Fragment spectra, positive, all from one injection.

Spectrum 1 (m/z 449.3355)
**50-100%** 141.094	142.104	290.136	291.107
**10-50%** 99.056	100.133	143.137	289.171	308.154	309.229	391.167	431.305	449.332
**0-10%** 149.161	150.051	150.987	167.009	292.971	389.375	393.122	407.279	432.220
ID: Best ion formula, uncertain: C26H45N2O4+. A better scan would help confirm this. Much of the strong signal is not assigned to this ion. Retention time: 29.6 min.

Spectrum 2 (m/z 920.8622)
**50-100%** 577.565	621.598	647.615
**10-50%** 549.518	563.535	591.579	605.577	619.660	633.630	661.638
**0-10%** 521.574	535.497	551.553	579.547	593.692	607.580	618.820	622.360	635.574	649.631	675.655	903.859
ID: Best ion formula, uncertain: C58H114NO6+. Retention time: 29.7 min.

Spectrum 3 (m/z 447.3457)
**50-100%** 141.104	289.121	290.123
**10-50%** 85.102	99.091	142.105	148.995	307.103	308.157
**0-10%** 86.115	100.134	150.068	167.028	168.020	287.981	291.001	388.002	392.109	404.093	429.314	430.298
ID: Best ion formula, uncertain: C28H47O4+. A better scan would help confirm this. Much of the strong signal is not assigned to this ion. Retention time: 29.6 min.

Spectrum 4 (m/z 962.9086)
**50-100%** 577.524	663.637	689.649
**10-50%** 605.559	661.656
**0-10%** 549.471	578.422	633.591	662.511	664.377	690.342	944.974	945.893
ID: Ion formula C61H120NO6+; adduct and structure open. A better scan would help confirm this. Retention time: 31.1 min.

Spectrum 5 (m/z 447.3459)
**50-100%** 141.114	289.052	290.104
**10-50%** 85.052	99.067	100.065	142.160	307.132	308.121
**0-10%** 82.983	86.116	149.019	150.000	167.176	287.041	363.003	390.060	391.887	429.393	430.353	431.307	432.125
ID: Best ion formula, uncertain: C28H47O4+. A better scan would help confirm this. Much of the strong signal is not assigned to this ion. Retention time: 31.4 min.

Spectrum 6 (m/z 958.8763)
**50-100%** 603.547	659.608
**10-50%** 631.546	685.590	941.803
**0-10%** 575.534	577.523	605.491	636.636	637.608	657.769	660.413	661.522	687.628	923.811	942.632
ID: Ion formula C61H116NO6+; adduct and structure open. Retention time: 29.2 min.

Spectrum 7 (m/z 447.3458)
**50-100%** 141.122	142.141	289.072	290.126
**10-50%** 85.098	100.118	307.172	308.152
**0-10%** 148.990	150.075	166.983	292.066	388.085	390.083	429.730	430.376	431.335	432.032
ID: Best ion formula, uncertain: C28H47O4+. A better scan would help confirm this. Much of the strong signal is not assigned to this ion. Retention time: 30.5 min.

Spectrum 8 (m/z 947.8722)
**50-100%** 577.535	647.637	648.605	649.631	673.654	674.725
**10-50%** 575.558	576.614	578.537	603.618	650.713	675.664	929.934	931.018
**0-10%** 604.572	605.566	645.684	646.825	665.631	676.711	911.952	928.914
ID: Best ion formula, uncertain: C59H115N2O6+. A better scan would help confirm this. Retention time: 29.3 min.

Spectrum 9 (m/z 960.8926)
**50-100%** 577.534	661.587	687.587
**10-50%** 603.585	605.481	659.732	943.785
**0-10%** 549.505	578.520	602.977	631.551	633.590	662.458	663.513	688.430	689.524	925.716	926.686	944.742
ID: Best ion formula, uncertain: C61H118NO6+. Much of the strong signal is not assigned to this ion. Retention time: 29.9 min.

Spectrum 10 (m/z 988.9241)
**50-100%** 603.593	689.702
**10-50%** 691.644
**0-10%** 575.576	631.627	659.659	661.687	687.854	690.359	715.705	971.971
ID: Best ion formula, uncertain: C63H122NO6+. Estimated probability 0.85. Retention time: 31.0 min.

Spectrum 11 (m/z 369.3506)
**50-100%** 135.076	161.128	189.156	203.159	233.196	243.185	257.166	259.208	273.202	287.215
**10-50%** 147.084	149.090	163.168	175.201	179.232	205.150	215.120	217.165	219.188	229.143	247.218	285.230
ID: Ion formula C27H45+; adduct and structure open. A better scan would help confirm this. Much of the strong signal is not assigned to this ion. Retention time: 30.5 min.

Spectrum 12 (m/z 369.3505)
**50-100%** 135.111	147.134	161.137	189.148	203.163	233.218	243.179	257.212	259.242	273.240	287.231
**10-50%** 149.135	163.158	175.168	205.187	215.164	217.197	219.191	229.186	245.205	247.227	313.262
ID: Ion formula C27H45+; adduct and structure open. A better scan would help confirm this. Much of the strong signal is not assigned to this ion. Retention time: 29.1 min.

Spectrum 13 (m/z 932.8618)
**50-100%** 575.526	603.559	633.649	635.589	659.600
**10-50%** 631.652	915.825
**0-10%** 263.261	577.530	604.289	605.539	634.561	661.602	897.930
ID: Ion formula C59H114NO6+; adduct and structure open. Retention time: 29.3 min.

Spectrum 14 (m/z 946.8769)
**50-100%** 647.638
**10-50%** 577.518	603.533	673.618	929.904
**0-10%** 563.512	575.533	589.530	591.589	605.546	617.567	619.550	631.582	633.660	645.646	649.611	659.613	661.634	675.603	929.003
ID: Ion formula C60H116NO6+; adduct and structure open. Retention time: 29.6 min.

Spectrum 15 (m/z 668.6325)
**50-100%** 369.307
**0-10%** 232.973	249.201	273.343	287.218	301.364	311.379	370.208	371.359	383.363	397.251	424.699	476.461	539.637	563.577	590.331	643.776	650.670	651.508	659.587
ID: Ion formula C45H82NO2+; adduct and structure open. A better scan would help confirm this. Much of the strong signal is not assigned to this ion. Retention time: 29.2 min.

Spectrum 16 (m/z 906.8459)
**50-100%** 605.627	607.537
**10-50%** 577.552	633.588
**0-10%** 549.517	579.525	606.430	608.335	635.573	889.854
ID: Best ion formula, uncertain: C57H112NO6+. A better scan would help confirm this. Retention time: 29.3 min.

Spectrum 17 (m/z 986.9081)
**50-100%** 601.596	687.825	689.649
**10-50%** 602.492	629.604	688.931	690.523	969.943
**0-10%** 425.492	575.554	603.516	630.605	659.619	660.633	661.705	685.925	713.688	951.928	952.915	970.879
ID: Ion formula C63H120NO6+; adduct and structure open. Retention time: 30.1 min.

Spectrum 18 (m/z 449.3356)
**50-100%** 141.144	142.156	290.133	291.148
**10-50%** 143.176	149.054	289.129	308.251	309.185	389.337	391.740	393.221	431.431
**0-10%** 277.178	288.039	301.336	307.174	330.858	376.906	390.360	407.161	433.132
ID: Best ion formula, uncertain: C26H45N2O4+. A better scan would help confirm this. Much of the strong signal is not assigned to this ion. Retention time: 31.4 min.

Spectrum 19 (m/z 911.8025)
**50-100%** 911.805 [C57H108NaO6+ precursor]
**10-50%** 605.551 [C39H73O4+]	627.532 [C39H72NaO4+]
**0-10%** 95.085 [C7H11+]	97.101 [C7H13+]	109.101 [C8H13+]	265.253 [C18H33O+]	267.268 [C18H35O+]	577.519 [C37H69O4+]	578.523	599.501 [C37H68NaO4+]	600.506	606.554	607.566	608.570	628.536	629.548	630.553	633.582 [C41H77O4+]	634.586	655.564 [C41H76NaO4+]	656.568
ID: Likely formula C57H108O6 ([M+Na]+, ion C57H108NaO6+). Class: Glycerolipids. Estimated probability 0.87. Retention time: 29.2 min.

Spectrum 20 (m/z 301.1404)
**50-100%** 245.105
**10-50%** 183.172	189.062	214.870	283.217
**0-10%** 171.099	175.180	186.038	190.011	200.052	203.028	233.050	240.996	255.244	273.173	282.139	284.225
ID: Best ion formula, uncertain: C16H22NaO4+. A better scan would help confirm this. Retention time: 31.7 min.

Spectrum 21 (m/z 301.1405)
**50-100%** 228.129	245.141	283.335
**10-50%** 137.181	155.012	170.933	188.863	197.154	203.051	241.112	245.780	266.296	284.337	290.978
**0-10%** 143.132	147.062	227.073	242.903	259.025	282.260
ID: Best ion formula, uncertain: C16H22NaO4+. A better scan would help confirm this. Retention time: 30.4 min.

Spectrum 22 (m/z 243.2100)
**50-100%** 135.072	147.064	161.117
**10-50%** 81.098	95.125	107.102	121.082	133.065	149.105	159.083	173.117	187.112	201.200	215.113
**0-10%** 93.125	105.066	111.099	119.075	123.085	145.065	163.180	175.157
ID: Ion formula C18H27+; adduct and structure open. A better scan would help confirm this. Much of the strong signal is not assigned to this ion. Retention time: 29.1 min.

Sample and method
Sample origin: Homo sapiens
Preparation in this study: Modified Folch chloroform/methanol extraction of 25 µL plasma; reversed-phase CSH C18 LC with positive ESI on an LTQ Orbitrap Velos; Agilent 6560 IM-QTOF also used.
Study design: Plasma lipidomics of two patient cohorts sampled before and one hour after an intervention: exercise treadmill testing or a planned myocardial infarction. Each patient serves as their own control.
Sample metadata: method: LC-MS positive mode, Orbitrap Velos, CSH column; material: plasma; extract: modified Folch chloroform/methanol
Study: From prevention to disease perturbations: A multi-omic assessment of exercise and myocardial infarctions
